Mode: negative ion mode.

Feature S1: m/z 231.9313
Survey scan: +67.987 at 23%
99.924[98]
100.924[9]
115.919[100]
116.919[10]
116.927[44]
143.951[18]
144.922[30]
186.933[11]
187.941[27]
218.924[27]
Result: Likely inorganic or metal-containing ion. It comes off at 33.9 min. Energy setting: 30.

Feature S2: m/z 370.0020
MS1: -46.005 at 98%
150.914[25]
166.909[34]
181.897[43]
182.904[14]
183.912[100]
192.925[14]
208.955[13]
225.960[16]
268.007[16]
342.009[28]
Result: Likely inorganic or metal-containing ion. It comes off at 33.9 min. Energy setting: 30.

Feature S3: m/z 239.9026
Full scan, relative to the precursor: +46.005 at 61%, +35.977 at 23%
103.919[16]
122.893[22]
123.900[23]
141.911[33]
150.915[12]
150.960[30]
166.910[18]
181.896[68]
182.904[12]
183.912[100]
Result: Likely inorganic or metal-containing ion. It comes off at 34.0 min. Energy setting: 30.

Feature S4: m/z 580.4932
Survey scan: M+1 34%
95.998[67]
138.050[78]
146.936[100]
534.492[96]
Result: Ion formula probably C35H66NO5-. A better scan would help confirm this. Much of the strong signal is not assigned to this ion. It comes off at 34.1 min. Energy setting: 30.

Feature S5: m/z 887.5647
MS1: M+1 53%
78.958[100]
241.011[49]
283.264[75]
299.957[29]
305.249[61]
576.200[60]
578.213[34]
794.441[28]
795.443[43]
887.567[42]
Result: Ion formula probably C47H84O13P-. It comes off at 34.1 min. Energy setting: 30.

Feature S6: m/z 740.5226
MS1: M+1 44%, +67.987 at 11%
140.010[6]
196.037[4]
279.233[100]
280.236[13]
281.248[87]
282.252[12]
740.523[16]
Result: Composition C41H75NO8P-; not identified further. It comes off at 34.1 min. Energy setting: 30.

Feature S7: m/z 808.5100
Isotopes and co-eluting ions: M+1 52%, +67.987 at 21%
65.991[9]
187.168[10]
279.232[100] = C16H32NaO2-
281.249[64] = C18H33O2-
408.288[12]
479.109[12]
740.518[24]
Result: Probably PE 36:3, C41H76NO8P, as [M-H+HCOONa]-. This ion alone may not settle the call. It comes off at 34.2 min. Energy setting: 30.

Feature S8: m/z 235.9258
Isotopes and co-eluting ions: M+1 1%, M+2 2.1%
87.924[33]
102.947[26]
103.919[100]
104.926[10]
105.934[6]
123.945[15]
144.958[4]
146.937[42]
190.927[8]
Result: Likely inorganic or metal-containing ion. It comes off at 34.3 min. Energy setting: 30.

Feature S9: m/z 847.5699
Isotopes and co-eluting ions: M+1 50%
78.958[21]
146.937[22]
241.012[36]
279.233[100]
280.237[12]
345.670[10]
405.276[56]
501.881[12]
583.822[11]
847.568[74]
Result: C45H84O12P-; most likely C45H85O12P as [M-H]-. No structure assigned. It comes off at 34.3 min. Energy setting: 30.

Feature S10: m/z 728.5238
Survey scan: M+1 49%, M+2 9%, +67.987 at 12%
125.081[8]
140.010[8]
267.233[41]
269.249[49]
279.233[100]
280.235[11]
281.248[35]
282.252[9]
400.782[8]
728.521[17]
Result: Composition C40H75NO8P-; not identified further. It comes off at 34.4 min. Energy setting: 30.

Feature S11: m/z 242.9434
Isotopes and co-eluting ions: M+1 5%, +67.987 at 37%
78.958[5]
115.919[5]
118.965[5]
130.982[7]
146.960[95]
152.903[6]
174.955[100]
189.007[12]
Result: Likely inorganic or metal-containing ion. A better scan would help confirm this. It comes off at 34.4 min. Energy setting: 30.

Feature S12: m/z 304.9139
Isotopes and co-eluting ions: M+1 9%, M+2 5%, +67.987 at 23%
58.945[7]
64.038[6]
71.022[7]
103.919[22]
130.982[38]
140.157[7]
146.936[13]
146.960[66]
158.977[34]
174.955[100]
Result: Likely inorganic or metal-containing ion. It comes off at 34.5 min. Energy setting: 30.

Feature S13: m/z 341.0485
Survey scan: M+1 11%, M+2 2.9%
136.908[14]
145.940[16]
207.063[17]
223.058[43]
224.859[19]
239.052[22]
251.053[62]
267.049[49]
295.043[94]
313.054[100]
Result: Precursor loses CO to 313.054, CH2O2 to 295.043, C2H2O3 to 267.049. Ranked ion formulas (unconfirmed): C10H17N2O7S2- (55% of fragment height). It comes off at 34.6 min. Energy setting: 30.

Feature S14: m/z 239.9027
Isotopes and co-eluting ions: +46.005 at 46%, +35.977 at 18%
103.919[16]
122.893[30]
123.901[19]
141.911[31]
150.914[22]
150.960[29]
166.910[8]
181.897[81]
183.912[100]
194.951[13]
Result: Likely inorganic or metal-containing ion. It comes off at 34.7 min. Energy setting: 30.

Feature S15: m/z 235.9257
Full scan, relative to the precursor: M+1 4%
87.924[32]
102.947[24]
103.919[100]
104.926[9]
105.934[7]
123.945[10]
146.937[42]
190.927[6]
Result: Likely inorganic or metal-containing ion. It comes off at 34.8 min. Energy setting: 30.

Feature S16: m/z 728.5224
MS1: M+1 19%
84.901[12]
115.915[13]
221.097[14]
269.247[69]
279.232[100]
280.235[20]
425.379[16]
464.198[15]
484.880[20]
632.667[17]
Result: Ion formula probably C40H75NO8P-. A better scan would help confirm this. It comes off at 34.9 min. Energy setting: 30.

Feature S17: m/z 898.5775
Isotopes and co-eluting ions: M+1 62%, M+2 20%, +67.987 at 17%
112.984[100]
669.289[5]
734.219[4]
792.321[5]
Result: Composition C46H86NNaO12P-; not identified further. This ion alone may not settle the call. It comes off at 34.9 min. Energy setting: 30.

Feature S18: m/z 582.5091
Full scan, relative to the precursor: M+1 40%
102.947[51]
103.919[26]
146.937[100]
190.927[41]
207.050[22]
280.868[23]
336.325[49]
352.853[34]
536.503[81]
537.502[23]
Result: Likely inorganic or metal-containing ion. It comes off at 34.9 min. Energy setting: 30.

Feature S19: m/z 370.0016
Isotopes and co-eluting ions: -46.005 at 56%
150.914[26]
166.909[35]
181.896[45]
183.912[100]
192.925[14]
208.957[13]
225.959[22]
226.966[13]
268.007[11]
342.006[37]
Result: Likely inorganic or metal-containing ion. It comes off at 35.0 min. Energy setting: 30.

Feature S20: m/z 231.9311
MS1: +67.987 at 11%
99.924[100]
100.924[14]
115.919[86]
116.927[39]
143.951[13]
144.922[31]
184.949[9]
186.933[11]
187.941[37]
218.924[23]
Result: Likely inorganic or metal-containing ion. It comes off at 35.0 min. Energy setting: 30.

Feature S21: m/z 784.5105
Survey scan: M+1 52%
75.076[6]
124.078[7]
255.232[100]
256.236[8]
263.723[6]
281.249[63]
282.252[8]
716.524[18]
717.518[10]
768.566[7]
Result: Composition C40H76NNaO10P-; not identified further. This ion alone may not settle the call. It comes off at 35.2 min. Energy setting: 30.

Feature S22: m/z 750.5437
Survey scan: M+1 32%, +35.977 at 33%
68.007[13]
102.100[15]
121.073[15]
269.193[17]
303.233[100] = C20H31O2-
304.236[17]
464.309[24] = C27H45O4P-•
487.363[15]
654.333[19]
750.544[22] = C43H77NO7P- (precursor)
Result: C43H77NO7P-; most likely C43H78NO7P as [M-H]-. No structure assigned. It comes off at 35.2 min. Energy setting: 30.

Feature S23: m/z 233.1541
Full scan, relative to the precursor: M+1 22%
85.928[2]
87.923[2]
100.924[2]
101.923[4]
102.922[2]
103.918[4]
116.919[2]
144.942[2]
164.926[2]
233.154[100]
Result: Likely inorganic or metal-containing ion. It comes off at 35.2 min. Energy setting: 30.

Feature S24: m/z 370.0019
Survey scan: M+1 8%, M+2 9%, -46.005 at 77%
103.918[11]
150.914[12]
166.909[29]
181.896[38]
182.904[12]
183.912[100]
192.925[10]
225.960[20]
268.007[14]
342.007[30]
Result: Likely inorganic or metal-containing ion. It comes off at 35.3 min. Energy setting: 30.

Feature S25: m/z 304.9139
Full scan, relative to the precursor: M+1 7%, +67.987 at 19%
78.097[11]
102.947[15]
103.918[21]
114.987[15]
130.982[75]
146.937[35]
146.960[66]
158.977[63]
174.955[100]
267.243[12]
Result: Likely inorganic or metal-containing ion. It comes off at 35.4 min. Energy setting: 30.

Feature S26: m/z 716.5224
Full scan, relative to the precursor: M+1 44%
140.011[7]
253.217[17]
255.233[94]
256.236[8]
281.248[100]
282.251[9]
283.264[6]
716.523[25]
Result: Composition C39H75NO8P-; not identified further. A better scan would help confirm this. It comes off at 35.4 min. Energy setting: 30.

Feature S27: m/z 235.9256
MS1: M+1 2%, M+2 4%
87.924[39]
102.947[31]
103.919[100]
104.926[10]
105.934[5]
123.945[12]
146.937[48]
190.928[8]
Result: Likely inorganic or metal-containing ion. It comes off at 35.4 min. Energy setting: 30.

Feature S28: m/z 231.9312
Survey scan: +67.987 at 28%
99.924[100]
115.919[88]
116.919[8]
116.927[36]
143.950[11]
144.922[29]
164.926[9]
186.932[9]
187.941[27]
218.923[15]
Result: Likely inorganic or metal-containing ion. It comes off at 35.6 min. Energy setting: 30.

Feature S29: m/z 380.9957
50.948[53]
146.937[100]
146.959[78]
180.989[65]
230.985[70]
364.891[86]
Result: Likely inorganic or metal-containing ion. It comes off at 35.6 min. Energy setting: 30.

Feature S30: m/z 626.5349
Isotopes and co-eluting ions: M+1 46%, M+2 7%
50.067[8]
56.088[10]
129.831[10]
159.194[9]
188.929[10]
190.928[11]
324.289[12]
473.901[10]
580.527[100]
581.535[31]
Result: Likely inorganic or metal-containing ion. It comes off at 35.7 min. Energy setting: 30.

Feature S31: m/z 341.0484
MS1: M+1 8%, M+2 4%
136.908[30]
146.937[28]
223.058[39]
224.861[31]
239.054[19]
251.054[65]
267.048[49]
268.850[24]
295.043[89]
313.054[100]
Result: Precursor loses CO to 313.054, CH2O2 to 295.043, C2H2O3 to 267.048. Ranked ion formulas (unconfirmed): C10H17N2O7S2- (52% of fragment height). It comes off at 35.7 min. Energy setting: 30.

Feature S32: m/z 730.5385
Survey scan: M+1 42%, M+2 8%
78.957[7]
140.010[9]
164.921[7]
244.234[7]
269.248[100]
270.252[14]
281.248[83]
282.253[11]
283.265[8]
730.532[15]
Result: Composition C40H77NO8P-; not identified further. It comes off at 35.7 min. Energy setting: 30.

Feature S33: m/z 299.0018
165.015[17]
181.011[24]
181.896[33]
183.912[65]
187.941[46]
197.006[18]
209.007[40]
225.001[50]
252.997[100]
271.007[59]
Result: Precursor loses CO to 271.007, CH2O2 to 252.997. It comes off at 35.7 min. Energy setting: 30.

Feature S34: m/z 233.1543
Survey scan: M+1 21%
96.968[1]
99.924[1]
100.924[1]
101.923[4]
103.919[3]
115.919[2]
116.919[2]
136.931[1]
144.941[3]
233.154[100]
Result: Likely inorganic or metal-containing ion. It comes off at 35.8 min. Energy setting: 30.

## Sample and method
Species named by the depositors: Reticulitermes speratus
MS platform: Q Exactive
This injection: tissue: Soldier midgut content; organism: Reticulitermes speratus; isolate: SMC_MT552
Accession: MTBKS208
